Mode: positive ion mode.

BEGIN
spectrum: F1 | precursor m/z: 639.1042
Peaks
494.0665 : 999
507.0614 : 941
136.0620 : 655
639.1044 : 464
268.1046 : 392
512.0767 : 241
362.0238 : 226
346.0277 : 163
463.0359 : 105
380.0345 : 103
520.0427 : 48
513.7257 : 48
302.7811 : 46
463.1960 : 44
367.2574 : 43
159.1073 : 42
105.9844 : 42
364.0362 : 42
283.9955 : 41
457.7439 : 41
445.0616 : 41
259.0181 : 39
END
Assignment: Precursor loses C5H8O4 to 507.0614. Small ions: 136.0620 C5H6N5+. CE 15.

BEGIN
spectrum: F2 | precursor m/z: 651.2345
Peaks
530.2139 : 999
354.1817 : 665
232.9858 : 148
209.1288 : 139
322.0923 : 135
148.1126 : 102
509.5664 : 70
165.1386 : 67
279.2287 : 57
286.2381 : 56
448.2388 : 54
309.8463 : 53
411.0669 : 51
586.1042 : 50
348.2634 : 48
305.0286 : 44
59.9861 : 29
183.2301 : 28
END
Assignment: Small ions: 165.1386 C10H17N2+, 148.1126 C10H14N+. CE 25.

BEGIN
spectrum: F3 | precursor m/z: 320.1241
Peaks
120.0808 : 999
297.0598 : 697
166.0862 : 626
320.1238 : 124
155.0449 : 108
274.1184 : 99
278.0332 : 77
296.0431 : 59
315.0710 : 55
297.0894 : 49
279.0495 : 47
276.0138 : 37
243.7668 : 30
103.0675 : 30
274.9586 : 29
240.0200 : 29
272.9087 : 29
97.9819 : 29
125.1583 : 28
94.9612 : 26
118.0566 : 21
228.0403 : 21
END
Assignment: Small ions: 155.0449 C6H7N2O3+, 120.0808 C8H10N+. CE 15.

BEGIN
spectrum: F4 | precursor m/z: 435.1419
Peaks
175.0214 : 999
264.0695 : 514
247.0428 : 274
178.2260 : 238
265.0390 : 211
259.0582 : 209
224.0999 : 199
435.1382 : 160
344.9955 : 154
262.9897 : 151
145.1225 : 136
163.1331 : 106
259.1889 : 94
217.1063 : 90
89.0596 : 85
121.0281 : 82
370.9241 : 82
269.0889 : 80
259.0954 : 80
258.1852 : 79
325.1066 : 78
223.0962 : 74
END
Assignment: Small ions: 163.1331 C8H19O3+, 145.1225 C8H17O2+, 89.0596 C4H9O2+. CE 20.

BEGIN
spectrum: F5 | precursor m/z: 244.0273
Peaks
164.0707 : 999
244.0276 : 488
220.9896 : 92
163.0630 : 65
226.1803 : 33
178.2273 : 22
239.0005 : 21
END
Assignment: Precursor loses SO3 to 164.0707. Formula candidates: C9H10NO5S+ 0.56. Top candidate: [M+H]+ of C9H9NO5S. CE 20.

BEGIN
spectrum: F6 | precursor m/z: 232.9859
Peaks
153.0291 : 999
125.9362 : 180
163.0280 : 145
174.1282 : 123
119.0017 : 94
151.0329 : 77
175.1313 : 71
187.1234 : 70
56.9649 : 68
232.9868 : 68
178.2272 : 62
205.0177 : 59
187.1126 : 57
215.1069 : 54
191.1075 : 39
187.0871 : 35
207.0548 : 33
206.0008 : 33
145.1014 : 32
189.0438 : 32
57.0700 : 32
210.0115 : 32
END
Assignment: Precursor loses SO3 to 153.0291. CE 30.

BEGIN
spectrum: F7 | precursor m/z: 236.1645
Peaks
236.1648 : 999 = C14H22NO2+ (precursor)
218.1542 : 128 = C14H20NO+ loss of H2O
144.1876 : 19
117.0364 : 17
96.9544 : 17
169.9922 : 16
207.9343 : 15
73.8791 : 9
95.9613 : 9
END
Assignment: Best ion formula, uncertain: C14H22NO2+. CE 20.

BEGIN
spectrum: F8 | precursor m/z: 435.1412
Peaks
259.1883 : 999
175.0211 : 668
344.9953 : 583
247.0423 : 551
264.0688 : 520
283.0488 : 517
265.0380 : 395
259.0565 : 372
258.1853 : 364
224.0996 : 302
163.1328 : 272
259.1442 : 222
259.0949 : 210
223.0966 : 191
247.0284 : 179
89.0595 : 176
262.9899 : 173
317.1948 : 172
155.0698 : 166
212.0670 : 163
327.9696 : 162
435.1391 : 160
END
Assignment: Small ions: 163.1328 C8H19O3+, 89.0595 C4H9O2+. CE 20.

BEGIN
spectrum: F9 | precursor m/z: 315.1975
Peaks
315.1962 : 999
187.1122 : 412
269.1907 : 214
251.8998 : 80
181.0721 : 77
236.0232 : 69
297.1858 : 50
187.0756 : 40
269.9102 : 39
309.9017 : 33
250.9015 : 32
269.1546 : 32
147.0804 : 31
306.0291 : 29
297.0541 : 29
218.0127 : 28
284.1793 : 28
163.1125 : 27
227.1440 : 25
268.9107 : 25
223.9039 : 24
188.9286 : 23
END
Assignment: Small ions: 163.1125 C11H15O+. CE 20.

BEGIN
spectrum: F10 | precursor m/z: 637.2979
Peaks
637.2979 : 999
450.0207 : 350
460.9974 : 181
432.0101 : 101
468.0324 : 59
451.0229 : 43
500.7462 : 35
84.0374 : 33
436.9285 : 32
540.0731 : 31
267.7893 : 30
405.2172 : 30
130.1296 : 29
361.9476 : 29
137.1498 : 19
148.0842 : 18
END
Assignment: Ion formula C31H45N2O12+; adduct and structure open. A better scan would help confirm this. CE 10.

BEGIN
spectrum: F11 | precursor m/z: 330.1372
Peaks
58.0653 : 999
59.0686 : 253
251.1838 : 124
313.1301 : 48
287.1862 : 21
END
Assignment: Small ions: 58.0653 C3H8N+. Formula candidates: C15H24NO5S+ 0.32; C18H21ClN3O+ 0.24. CE 20.

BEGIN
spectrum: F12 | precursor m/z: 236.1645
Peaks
236.1647 : 999 = C14H22NO2+ (precursor)
218.1539 : 129 = C14H20NO+ loss of H2O
50.9296 : 21
62.9933 : 20
106.0761 : 19
50.0717 : 10
END
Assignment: Likely formula C14H21NO2 ([M+H]+, ion C14H22NO2+). CE 20.

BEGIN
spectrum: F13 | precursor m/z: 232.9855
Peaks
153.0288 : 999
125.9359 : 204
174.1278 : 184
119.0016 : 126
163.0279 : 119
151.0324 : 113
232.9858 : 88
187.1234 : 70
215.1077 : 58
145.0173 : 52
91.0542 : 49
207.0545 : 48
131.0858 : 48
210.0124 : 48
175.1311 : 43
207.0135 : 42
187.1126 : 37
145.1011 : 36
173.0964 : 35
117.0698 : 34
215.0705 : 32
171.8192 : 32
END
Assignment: Precursor loses SO3 to 153.0288. CE 30.

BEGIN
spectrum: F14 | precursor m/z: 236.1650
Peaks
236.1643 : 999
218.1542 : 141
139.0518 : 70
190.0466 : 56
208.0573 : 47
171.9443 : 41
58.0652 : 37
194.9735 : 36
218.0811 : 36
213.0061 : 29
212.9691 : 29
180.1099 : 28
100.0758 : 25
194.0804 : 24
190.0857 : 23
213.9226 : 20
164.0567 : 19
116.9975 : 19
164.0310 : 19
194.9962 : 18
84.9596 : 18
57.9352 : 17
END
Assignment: Best ion formula, uncertain: C14H22NO2+. CE 20.

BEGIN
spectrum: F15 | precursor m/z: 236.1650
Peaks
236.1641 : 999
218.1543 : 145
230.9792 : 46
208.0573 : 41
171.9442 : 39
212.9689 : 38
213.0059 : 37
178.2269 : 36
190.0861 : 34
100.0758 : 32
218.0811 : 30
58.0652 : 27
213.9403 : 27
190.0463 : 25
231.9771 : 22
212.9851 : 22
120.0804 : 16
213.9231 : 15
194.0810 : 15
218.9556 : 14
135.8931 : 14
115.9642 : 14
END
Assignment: Best ion formula, uncertain: C14H22NO2+. CE 20.

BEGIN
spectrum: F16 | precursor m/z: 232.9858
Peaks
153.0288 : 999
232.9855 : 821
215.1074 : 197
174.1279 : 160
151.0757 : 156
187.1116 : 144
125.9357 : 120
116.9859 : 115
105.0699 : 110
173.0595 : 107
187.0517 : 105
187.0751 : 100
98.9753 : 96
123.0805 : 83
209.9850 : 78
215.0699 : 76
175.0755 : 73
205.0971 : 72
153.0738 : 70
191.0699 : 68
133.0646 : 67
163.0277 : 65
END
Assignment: Precursor loses SO3 to 153.0288. CE 20.

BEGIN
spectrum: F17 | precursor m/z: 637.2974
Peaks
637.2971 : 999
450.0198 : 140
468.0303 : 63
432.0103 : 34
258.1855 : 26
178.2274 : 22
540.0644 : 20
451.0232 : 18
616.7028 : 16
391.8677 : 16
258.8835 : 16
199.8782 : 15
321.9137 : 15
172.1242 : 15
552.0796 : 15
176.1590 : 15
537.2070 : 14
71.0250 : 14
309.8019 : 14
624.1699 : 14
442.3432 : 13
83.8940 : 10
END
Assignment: Ion formula C31H45N2O12+; adduct and structure open. A better scan would help confirm this. CE 10.

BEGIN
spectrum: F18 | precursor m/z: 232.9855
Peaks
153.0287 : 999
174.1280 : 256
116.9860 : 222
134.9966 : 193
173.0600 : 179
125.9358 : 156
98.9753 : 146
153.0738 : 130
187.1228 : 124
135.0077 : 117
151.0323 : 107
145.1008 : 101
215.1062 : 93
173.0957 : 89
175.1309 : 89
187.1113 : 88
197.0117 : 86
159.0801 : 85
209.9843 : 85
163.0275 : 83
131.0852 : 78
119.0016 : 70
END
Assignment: Precursor loses SO3 to 153.0287, H3PO4 to 135.0077. CE 30.

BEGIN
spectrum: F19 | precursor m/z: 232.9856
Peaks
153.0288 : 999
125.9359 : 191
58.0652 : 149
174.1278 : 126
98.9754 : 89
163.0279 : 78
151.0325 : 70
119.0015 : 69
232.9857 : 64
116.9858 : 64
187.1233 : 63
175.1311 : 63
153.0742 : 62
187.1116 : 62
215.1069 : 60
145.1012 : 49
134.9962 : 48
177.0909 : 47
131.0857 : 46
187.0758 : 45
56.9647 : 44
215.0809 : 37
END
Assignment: Precursor loses SO3 to 153.0288. CE 30.

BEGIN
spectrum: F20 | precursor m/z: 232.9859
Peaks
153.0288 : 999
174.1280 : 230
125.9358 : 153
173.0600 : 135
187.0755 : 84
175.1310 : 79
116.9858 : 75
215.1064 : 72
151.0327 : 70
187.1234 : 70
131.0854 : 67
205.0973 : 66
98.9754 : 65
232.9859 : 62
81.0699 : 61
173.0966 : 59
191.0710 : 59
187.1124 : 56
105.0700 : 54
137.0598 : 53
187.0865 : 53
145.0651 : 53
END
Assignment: Precursor loses SO3 to 153.0288. CE 30.

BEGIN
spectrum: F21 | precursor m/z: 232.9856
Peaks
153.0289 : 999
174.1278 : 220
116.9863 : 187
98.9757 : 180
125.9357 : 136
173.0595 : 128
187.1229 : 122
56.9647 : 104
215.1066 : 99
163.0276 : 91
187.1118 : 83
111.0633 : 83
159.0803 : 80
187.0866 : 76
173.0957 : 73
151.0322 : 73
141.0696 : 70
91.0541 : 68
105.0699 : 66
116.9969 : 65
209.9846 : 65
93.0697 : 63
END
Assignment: Precursor loses SO3 to 153.0289. CE 30.

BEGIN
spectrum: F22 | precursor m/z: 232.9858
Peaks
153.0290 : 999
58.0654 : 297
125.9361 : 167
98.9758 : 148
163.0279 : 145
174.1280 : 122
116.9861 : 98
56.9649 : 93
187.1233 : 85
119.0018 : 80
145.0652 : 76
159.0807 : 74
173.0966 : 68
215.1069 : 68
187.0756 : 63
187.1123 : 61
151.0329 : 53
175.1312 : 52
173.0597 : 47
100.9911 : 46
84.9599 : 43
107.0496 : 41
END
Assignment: Precursor loses SO3 to 153.0290. CE 30.

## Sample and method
Organism listed for the study: Homo sapiens
Title: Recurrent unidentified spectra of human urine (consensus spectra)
